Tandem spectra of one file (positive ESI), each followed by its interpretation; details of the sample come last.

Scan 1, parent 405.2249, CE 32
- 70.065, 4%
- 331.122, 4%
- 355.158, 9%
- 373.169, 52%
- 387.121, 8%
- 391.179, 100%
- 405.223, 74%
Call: Tentative composition C21H34NaO6+. This scan alone may not settle the call. Some main peaks are unassigned, so the spectrum may be mixed. Observed at 10.6 min.

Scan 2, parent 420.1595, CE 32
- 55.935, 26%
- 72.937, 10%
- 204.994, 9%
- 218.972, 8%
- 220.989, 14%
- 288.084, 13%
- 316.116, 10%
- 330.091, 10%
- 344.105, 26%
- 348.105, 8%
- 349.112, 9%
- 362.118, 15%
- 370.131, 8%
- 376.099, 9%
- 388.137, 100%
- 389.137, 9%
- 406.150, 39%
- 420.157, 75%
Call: Likely iron adduct ion: FeC18H35NO4Cl+. This scan alone may not settle the call. Confidence 0.78. Observed at 10.6 min.

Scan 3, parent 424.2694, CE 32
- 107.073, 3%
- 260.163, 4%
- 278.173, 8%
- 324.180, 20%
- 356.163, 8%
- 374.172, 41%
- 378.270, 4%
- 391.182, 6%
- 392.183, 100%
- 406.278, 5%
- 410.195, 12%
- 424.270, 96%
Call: Ion formula C23H38NO6+; adduct and structure open. This scan alone may not settle the call. Some main peaks are unassigned, so the spectrum may be mixed. Observed at 10.6 min.

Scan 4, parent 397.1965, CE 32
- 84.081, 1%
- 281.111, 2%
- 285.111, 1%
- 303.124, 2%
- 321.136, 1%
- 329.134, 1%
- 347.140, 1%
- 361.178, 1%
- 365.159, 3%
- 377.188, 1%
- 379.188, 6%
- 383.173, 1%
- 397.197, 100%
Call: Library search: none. Formula: undetermined. Losses from the precursor: C5H8 to 329.134. Small ions: 84.081 C5H10N+. Observed at 10.6 min.

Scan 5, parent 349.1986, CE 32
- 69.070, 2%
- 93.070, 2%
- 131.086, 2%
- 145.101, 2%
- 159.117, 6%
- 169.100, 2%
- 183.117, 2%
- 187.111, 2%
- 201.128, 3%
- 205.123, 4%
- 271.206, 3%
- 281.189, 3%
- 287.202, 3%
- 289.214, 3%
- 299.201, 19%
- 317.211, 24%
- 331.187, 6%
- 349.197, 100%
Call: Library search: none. Formula: undetermined. Small ions: 159.117 C12H15+, 145.101 C11H13+, 131.086 C10H11+, 93.070 C7H9+, 69.070 C5H9+. Observed at 10.7 min.

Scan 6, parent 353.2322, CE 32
- 69.070, 10% [C5H9+]
- 81.070, 9% [C6H9+]
- 93.070, 8% [C7H9+]
- 131.086, 8% [C10H11+]
- 145.101, 7% [C11H13+]
- 159.117, 29% [C12H15+]
- 169.103, 10%
- 183.117, 6% [C14H15+]
- 187.112, 13% [C13H15O+]
- 201.127, 12%
- 205.123, 20% [C13H17O2+]
- 271.206, 14% [C19H27O+ (CH6O4 lost)]
- 281.190, 16% [C20H25O+ (H8O4 lost)]
- 289.216, 10% [C19H29O2+ (CH2O2 + H2O lost)]
- 299.201, 76% [C20H27O2+ (3 H2O lost)]
- 317.211, 100% [C20H29O3+ (2 H2O lost)]
- 321.114, 14%
- 335.220, 36%
Call: C20H33O5+; most likely C20H32O5 as [M+H]+. No structure assigned. Confidence 0.73. Observed at 10.7 min.
Ranked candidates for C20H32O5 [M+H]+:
- 15-keto Prostaglandin E1, CCCCCC(=O)C=CC1C(O)CC(=O)C1CCCCCCC(=O)O, p=0.15
- 20-hydroxy prostaglandin A1, O=C(O)CCCCCCC1C(=O)C=CC1C=CC(O)CCCCCO, p=0.08
- something else, p=0.77

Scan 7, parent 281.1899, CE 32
- 81.070, 4% [C6H9+]
- 95.086, 6% [C7H11+]
- 105.071, 4% [C8H9+]
- 131.086, 4% [C10H11+]
- 155.086, 4% [C12H11+]
- 157.101, 6% [C12H13+]
- 159.118, 8% [C12H15+]
- 169.101, 6% [C13H13+]
- 183.117, 8% [C14H15+ (C6H10O lost)]
- 187.112, 8% [C13H15O+ (C7H10 lost)]
- 197.133, 5% [C15H17+ (C5H8O lost)]
- 199.112, 5% [C14H15O+ (C6H10 lost)]
- 201.128, 11% [C14H17O+ (C6H8 lost)]
- 213.127, 4% [C15H17O+ (C5H8 lost)]
- 239.185, 5%
- 245.154, 6%
- 263.170, 15%
- 281.190, 100% [precursor]
Call: Ion formula C20H25O+; adduct and structure open. Confidence 0.97. Observed at 10.7 min.

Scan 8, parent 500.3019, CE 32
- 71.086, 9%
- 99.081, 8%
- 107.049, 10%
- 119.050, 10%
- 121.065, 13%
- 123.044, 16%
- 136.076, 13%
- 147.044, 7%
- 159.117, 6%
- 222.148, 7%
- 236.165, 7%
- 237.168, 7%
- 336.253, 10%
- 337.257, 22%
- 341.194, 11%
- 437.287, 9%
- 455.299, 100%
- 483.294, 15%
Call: Ion formula C29H42NO6+; adduct and structure open. This scan alone may not settle the call. Observed at 10.7 min.

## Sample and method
Organism: Homo sapiens
MS platform: Thermo Q Exactive HF-X Orbitrap
Study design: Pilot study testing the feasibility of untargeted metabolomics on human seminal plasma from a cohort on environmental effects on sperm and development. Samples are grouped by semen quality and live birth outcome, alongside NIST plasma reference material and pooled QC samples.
Birth outcome: Live birth
Clinical group: low semen quality
Material: seminal plasma
This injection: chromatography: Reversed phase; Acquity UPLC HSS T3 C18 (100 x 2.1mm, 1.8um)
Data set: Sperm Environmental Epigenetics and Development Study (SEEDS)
